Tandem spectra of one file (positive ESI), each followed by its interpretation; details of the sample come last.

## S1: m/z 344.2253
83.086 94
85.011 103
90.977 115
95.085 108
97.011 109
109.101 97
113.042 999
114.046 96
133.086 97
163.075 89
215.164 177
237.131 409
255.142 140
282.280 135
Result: Formula candidates: C18H34NO3S+ (73% of fragment height). Top candidate: [M+H]+ of C18H33NO3S. Under C18H34NO3S+: fragment formulas: 255.142 C14H23O2S+, 215.164 C12H23O3+, 163.075 C10H11O2+, 113.042 C6H9S+, 109.101 C8H13+, 97.011 C5H5S+, 95.085 C7H11+, 85.011 C4H5S+, 83.086 C6H11+. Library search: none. Retention time: 5.5 min.

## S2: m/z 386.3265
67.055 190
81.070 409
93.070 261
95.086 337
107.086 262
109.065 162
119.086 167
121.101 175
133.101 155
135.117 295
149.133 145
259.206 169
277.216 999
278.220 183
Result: Ion formula C22H44NO4+; adduct and structure open. This scan alone may not settle the call. Estimated probability 0.97. Retention time: 5.2 min.
Fragment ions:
- 67.055 C5H7+
- 81.070 C6H9+
- 93.070 C7H9+
- 95.086 C7H11+
- 107.086 C8H11+
- 109.065 C7H9O+
- 119.086 C9H11+
- 121.101 C9H13+
- 133.101 C10H13+
- 135.117 C10H15+
- 149.133 C11H17+

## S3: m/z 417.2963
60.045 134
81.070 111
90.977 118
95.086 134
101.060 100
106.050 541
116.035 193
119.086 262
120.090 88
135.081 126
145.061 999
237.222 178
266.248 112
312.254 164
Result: Likely formula C21H40N2O6 ([M+H]+, ion C21H41N2O6+). Likely class: Carboxylic acids and derivatives. This scan alone may not settle the call. Estimated probability 0.87. Retention time: 5.2 min.
Fragment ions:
- 60.045 C2H6NO+
- 81.070 C6H9+
- 95.086 C7H11+
- 101.060 C5H9O2+
- 106.050 C3H8NO3+
- 116.035 C4H6NO3+
- 119.086 C9H11+
- 135.081 C9H11O+
- 145.061 C5H9N2O3+
- 237.222 C16H29O+
- 266.248 C17H32NO+
- 312.254 C18H34NO3+
Candidates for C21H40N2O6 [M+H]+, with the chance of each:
- CCCCCCCCCCCCCC(O)CC(=O)NCC(=O)NC(CO)C(=O)O (in silico), p=0.12
- CC(C)CCCCCCCCCCC(O)CC(=O)NCC(=O)NC(CO)C(=O)O (in silico), p=0.05
- not listed, p=0.83

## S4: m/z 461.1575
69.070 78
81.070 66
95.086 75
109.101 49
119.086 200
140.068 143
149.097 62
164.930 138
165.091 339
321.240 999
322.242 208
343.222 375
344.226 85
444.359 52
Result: Fragments with one fitting formula: 149.097 C10H13O+, 119.086 C9H11+, 95.086 C7H11+, 81.070 C6H9+, 69.070 C5H9+. No confident formula. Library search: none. Retention time: 6.1 min.

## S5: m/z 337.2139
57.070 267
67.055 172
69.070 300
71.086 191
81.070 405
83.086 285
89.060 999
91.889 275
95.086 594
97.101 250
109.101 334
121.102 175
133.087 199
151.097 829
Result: Ion formula probably C21H30NaO2+. Estimated probability 0.80. Retention time: 6.1 min.
Fragment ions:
- 57.070 C4H9+
- 67.055 C5H7+
- 69.070 C5H9+
- 71.086 C5H11+
- 81.070 C6H9+
- 83.086 C6H11+
- 95.086 C7H11+
- 97.101 C7H13+
- 109.101 C8H13+
- 121.102 C9H13+

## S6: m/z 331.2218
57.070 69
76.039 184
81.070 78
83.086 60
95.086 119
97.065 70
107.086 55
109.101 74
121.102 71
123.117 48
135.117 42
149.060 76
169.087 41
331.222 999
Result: Fragments with one fitting formula: 135.117 C10H15+, 123.117 C9H15+, 121.102 C9H13+, 109.101 C8H13+, 107.086 C8H11+, 97.065 C6H9O+, 95.086 C7H11+, 83.086 C6H11+, 81.070 C6H9+, 76.039 C2H6NO2+, 57.070 C4H9+. No confident formula. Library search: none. Retention time: 5.6 min.

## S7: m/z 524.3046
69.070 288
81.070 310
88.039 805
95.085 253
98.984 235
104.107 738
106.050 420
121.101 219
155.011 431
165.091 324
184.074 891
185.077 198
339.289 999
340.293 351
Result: Fragments with one fitting formula: 165.091 C10H13O2+, 121.101 C9H13+, 106.050 C3H8NO3+, 104.107 C5H14NO+, 95.085 C7H11+, 88.039 C3H6NO2+, 81.070 C6H9+, 69.070 C5H9+. Possible markers: 104.107 (choline). No confident formula. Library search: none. Retention time: 5.4 min.

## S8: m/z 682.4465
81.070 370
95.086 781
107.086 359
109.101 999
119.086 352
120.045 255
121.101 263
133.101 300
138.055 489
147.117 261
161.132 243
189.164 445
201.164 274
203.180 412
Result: Tentatively 7-Epizucchini factor A, CC1(COC(=O)c2ccccc2)CCC2(C)CCC3(C)C4=C(CCC3(C)C2C1)C1(C)CCC(OC(=O)c2ccc(N)cc2)C(C)(C)C1CC4O or a related isomer (C44H59NO5, [M+H]+). Estimated probability 0.50. Retention time: 7.4 min.
Fragment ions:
- 81.070 C6H9+
- 95.086 C7H11+
- 107.086 C8H11+
- 109.101 C8H13+
- 119.086 C9H11+
- 120.045 C7H6NO+
- 121.101 C9H13+
- 133.101 C10H13+
- 138.055 C7H8NO2+
- 147.117 C11H15+
- 161.132 C12H17+
- 189.164 C14H21+
- 201.164 C15H21+
- 203.180 C15H23+
Candidates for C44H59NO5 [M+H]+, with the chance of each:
- 7-Epizucchini factor A, CC1(COC(=O)c2ccccc2)CCC2(C)CCC3(C)C4=C(CCC3(C)C2C1)C1(C)CCC(OC(=O)c2ccc(N)cc2)C(C)(C)C1CC4O, p=0.40
- not listed, p=0.60

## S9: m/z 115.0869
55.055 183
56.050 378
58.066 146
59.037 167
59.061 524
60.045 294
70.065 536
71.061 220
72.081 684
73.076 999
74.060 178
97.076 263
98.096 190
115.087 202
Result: Likely formula C5H10N2O ([M+H]+, ion C5H11N2O+). Estimated probability 0.89. Retention time: 8.2 min.
Fragment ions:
- 55.055 C4H7+ loss of CH4N2O
- 56.050 C3H6N+ loss of C2H5NO
- 58.066 C3H8N+ loss of C2H3NO
- 59.061 C2H7N2+ loss of C3H4O
- 60.045 C2H6NO+ loss of C3H5N
- 70.065 C4H8N+ loss of CH3NO
- 71.061 C3H7N2+ loss of C2H4O
- 72.081 C4H10N+ loss of HNCO
- 73.076 C3H9N2+ loss of C2H2O
- 74.060 C3H8NO+ loss of C2H3N
- 97.076 C5H9N2+ loss of H2O
- 115.087 C5H11N2O+ (precursor)

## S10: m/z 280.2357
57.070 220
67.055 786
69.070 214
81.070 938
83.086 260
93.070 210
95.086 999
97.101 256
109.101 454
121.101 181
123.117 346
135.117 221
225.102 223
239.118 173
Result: Fragments with one fitting formula: 97.101 C7H13+, 83.086 C6H11+, 69.070 C5H9+, 67.055 C5H7+, 57.070 C4H9+. No confident formula. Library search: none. Retention time: 5.2 min.

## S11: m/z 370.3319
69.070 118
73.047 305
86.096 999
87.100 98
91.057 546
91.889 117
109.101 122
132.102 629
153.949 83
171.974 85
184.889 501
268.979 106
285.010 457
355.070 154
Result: Leu-C16:0, CCCCCCCCCCCCCCCC(=O)NC(CC(C)C)C(=O)O or a close isomer (C22H43NO3, [M+H]+). Some main peaks are unassigned, so the spectrum may be mixed. Retention time: 6.9 min.

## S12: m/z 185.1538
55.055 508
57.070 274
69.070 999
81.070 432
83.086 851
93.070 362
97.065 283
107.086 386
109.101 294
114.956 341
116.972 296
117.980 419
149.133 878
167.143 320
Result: Losses from the precursor: H2O to 167.143, 2 H2O to 149.133. Fragments with one fitting formula: 167.143 C11H19O+, 109.101 C8H13+, 97.065 C6H9O+, 83.086 C6H11+, 81.070 C6H9+, 69.070 C5H9+, 57.070 C4H9+, 55.055 C4H7+. No confident formula. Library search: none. Retention time: 5.9 min.

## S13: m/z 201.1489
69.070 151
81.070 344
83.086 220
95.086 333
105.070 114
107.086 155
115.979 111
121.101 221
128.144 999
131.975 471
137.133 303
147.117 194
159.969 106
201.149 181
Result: Likely formula C11H20O3 ([M+H]+, ion C11H21O3+). Estimated probability 0.85. Retention time: 5.1 min.
Fragment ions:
- 69.070 C5H9+
- 81.070 C6H9+
- 83.086 C6H11+
- 95.086 C7H11+
- 105.070 C8H9+ loss of C3H12O3
- 107.086 C8H11+ loss of C3H10O3
- 121.101 C9H13+ loss of C2H8O3
- 137.133 C10H17+ loss of CH2O2 + H2O
- 147.117 C11H15+ loss of 3 H2O
- 201.149 C11H21O3+ (precursor)
Candidates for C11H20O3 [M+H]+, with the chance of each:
- 9-acetyl pelargonic acid, CC(=O)CCCCCCCCC(=O)O, p=0.13
- not listed, p=0.87

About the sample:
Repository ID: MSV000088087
